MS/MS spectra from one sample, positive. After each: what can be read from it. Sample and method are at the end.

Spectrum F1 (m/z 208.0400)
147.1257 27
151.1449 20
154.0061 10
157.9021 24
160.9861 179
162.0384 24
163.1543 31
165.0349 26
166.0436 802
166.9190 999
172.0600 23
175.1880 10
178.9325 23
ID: Likely inorganic or metal-containing ion. This scan alone may not settle the call. Estimated probability 0.75. Eluted at 21.7 min.

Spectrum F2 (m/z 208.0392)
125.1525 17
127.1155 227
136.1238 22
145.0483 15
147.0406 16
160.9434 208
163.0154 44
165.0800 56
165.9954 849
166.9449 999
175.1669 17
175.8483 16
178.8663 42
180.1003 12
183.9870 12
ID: Likely inorganic or metal-containing ion. This scan alone may not settle the call. Estimated probability 0.78. Eluted at 21.7 min.

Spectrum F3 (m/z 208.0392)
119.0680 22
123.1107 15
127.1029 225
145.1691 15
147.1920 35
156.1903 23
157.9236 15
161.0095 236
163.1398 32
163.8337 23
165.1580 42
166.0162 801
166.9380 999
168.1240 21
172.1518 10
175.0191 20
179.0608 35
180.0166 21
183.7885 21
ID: Likely inorganic or metal-containing ion. This scan alone may not settle the call. Estimated probability 0.75. Eluted at 21.7 min.

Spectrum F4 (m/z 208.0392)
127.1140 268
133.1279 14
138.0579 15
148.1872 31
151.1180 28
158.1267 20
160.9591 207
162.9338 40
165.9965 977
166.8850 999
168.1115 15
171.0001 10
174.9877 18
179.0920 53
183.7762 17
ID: Likely inorganic or metal-containing ion. This scan alone may not settle the call. Estimated probability 0.77. Eluted at 21.7 min.

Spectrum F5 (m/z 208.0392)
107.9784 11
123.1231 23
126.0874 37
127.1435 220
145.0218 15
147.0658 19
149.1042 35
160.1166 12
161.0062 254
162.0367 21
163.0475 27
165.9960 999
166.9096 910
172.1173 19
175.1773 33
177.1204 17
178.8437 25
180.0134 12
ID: Likely inorganic or metal-containing ion. This scan alone may not settle the call. Estimated probability 0.75. Eluted at 21.8 min.

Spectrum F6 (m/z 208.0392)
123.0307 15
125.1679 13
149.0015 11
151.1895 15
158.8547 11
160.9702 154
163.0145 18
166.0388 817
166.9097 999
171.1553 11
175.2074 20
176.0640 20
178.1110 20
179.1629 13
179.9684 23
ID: Likely inorganic or metal-containing ion. This scan alone may not settle the call. Estimated probability 0.72. Eluted at 21.8 min.

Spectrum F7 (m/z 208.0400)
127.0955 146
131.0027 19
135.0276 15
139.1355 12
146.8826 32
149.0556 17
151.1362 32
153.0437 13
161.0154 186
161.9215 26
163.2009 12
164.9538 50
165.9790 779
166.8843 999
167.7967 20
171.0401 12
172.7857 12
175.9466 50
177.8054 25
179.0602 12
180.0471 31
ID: Likely inorganic or metal-containing ion. This scan alone may not settle the call. Estimated probability 0.76. Eluted at 21.8 min.

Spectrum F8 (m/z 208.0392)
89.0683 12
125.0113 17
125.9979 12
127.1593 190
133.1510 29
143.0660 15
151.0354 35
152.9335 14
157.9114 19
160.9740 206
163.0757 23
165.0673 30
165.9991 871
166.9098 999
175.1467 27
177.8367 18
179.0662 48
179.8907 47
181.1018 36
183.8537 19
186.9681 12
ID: Likely inorganic or metal-containing ion. This scan alone may not settle the call. Estimated probability 0.75. Eluted at 21.8 min.

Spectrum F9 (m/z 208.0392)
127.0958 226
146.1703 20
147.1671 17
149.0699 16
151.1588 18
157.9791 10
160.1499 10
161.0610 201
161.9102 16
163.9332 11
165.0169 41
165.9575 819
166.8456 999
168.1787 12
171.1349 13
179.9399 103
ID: Likely inorganic or metal-containing ion. This scan alone may not settle the call. Estimated probability 0.75. Eluted at 21.8 min.

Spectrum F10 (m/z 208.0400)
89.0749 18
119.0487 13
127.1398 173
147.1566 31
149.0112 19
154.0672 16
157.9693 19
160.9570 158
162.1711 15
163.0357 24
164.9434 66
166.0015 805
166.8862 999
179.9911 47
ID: Likely inorganic or metal-containing ion. This scan alone may not settle the call. Estimated probability 0.74. Eluted at 21.9 min.

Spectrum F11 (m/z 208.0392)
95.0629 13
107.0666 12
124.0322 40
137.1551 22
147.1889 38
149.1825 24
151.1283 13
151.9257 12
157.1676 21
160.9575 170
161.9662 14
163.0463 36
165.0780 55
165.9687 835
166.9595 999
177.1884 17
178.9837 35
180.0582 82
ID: Likely inorganic or metal-containing ion. This scan alone may not settle the call. Estimated probability 0.51. Eluted at 21.9 min.

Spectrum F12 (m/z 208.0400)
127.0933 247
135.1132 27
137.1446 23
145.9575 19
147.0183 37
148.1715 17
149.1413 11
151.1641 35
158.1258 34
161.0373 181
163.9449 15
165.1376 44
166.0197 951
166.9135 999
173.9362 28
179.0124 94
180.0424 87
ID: Likely inorganic or metal-containing ion. This scan alone may not settle the call. Estimated probability 0.76. Eluted at 21.9 min.

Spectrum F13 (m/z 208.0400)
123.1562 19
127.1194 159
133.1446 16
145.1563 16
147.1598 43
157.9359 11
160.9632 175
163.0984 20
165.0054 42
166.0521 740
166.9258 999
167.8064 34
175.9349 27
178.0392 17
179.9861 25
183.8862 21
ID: Likely inorganic or metal-containing ion. This scan alone may not settle the call. Estimated probability 0.76. Eluted at 21.9 min.

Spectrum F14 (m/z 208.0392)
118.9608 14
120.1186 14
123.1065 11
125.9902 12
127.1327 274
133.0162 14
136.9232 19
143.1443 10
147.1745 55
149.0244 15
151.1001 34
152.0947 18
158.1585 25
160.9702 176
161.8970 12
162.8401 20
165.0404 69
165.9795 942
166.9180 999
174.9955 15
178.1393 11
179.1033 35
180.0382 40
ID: Likely inorganic or metal-containing ion. This scan alone may not settle the call. Estimated probability 0.78. Eluted at 21.9 min.

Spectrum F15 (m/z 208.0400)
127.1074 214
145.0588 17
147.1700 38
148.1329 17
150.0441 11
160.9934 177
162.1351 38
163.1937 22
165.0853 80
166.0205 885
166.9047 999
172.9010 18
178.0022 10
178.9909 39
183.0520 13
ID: Likely inorganic or metal-containing ion. This scan alone may not settle the call. Estimated probability 0.78. Eluted at 22.0 min.

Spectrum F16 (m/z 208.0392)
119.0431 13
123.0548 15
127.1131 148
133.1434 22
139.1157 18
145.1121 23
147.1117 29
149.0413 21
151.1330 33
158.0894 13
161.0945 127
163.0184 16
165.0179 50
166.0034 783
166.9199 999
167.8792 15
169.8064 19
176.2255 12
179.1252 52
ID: Likely inorganic or metal-containing ion. This scan alone may not settle the call. Estimated probability 0.78. Eluted at 22.0 min.

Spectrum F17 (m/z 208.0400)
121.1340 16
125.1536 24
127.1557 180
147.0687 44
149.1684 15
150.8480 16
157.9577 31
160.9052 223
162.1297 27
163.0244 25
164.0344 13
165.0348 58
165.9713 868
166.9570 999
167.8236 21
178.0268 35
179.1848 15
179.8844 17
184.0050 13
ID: Likely inorganic or metal-containing ion. This scan alone may not settle the call. Estimated probability 0.78. Eluted at 22.0 min.

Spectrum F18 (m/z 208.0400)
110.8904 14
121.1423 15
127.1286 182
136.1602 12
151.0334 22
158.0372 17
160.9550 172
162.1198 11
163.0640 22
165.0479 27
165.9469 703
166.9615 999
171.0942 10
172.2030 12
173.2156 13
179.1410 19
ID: Likely inorganic or metal-containing ion. This scan alone may not settle the call. Estimated probability 0.78. Eluted at 22.0 min.

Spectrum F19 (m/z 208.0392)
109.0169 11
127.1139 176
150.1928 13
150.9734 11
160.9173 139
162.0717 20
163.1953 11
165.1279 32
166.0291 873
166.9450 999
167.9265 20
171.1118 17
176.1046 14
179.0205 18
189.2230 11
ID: Likely inorganic or metal-containing ion. This scan alone may not settle the call. Estimated probability 0.76. Eluted at 22.1 min.

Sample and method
Organism or sample type: Thalassiosira pseudonana
Instrument: Thermo Scientific LTQ FT Ultra
Sample: extract: 90:10 water:acetonitrile; method: reverse phase LC, LTQ FT Ultra, ESI positive
Dataset: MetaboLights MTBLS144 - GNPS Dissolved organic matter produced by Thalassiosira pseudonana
Tags: Thalassiosira pseudonana
